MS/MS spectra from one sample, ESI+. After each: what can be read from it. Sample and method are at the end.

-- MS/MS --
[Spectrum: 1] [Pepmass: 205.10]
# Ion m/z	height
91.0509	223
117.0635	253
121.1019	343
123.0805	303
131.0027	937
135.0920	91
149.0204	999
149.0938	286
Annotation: Unassigned. Retention time: 18.2 min.

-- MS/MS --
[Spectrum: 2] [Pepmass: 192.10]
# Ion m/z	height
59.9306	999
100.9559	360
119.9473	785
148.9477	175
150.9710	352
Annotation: Reads as inorganic or metal-containing ion. A better scan would help confirm this. Retention time: 18.3 min.

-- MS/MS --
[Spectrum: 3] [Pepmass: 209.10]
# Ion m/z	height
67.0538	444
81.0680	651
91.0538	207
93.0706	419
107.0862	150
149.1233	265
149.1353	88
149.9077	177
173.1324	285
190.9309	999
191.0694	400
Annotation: Reads as inorganic or metal-containing ion. A better scan would help confirm this. Retention time: 18.3 min.

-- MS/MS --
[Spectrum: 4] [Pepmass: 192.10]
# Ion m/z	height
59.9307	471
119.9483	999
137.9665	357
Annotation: Reads as inorganic or metal-containing ion. A better scan would help confirm this. Retention time: 18.3 min.

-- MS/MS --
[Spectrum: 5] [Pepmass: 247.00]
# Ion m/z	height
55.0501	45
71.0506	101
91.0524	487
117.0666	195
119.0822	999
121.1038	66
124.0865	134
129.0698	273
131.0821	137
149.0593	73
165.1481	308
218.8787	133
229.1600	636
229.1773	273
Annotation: Reads as inorganic or metal-containing ion. A better scan would help confirm this. Retention time: 18.2 min.

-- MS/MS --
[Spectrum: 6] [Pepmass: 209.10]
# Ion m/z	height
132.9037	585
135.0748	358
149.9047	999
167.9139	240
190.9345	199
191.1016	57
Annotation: Reads as inorganic or metal-containing ion. A better scan would help confirm this. Retention time: 18.6 min.

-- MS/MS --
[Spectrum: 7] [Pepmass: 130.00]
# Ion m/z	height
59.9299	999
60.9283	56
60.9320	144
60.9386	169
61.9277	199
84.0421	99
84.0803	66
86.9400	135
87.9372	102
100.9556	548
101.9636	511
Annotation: Reads as inorganic or metal-containing ion. Retention time: 18.5 min.

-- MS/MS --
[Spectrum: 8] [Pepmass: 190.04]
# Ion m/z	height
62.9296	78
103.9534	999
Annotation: Reads as inorganic or metal-containing ion. A better scan would help confirm this. Retention time: 18.5 min.

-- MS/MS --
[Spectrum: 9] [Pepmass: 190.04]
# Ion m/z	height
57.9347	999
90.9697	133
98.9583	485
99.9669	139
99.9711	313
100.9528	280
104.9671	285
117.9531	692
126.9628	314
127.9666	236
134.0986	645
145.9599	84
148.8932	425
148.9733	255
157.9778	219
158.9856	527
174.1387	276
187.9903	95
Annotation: Reads as inorganic or metal-containing ion. A better scan would help confirm this. Retention time: 18.2 min.

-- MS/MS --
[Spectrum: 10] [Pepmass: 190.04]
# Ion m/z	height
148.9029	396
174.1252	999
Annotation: Reads as inorganic or metal-containing ion. A better scan would help confirm this. Retention time: 18.6 min.

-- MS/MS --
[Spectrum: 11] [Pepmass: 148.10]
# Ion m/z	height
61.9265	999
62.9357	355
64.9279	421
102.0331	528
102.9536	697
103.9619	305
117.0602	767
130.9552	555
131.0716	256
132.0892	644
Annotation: Reads as inorganic or metal-containing ion. A better scan would help confirm this. Retention time: 18.5 min.

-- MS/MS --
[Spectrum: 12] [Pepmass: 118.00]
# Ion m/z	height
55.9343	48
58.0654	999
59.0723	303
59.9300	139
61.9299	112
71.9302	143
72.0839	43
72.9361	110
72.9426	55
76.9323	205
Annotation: Reads as inorganic or metal-containing ion. A better scan would help confirm this. Retention time: 18.7 min.

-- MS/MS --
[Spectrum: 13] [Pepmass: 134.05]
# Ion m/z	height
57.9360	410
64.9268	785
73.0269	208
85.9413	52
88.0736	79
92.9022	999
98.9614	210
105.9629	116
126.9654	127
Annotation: Reads as inorganic or metal-containing ion. Retention time: 18.7 min.

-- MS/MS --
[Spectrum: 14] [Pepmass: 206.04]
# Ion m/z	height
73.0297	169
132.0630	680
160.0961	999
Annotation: Reads as inorganic or metal-containing ion. A better scan would help confirm this. Retention time: 18.8 min.

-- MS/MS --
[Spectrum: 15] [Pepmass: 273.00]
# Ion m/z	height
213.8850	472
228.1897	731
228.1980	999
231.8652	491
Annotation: Reads as inorganic or metal-containing ion. A better scan would help confirm this. Retention time: 18.6 min.

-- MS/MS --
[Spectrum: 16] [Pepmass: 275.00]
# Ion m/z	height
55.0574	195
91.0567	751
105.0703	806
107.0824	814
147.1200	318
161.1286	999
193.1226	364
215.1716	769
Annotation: Reads as inorganic or metal-containing ion. A better scan would help confirm this. Retention time: 18.2 min.

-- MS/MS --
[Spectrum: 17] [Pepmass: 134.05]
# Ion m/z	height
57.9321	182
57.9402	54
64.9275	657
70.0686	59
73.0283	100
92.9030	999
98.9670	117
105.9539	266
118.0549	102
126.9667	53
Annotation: Reads as inorganic or metal-containing ion. Retention time: 18.3 min.

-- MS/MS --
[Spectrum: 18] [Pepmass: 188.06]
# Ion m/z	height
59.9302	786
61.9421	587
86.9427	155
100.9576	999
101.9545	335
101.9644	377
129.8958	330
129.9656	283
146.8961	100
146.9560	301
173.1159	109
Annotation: Reads as inorganic or metal-containing ion. Retention time: 18.5 min.

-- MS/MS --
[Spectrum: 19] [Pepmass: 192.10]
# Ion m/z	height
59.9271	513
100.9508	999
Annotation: Reads as inorganic or metal-containing ion. A better scan would help confirm this. Retention time: 18.8 min.

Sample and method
Species: Mus musculus
Acquired on: ABI Sciex 5600 TripleTOF
Run details: material: serum; genotype: Ahr heterozygous (Ahr+/-); treatment: none (chow diet); chromatography: Reversed phase; ACQUITY UPLC BEH C18 (100 x 2.1mm,1.7um)
Title: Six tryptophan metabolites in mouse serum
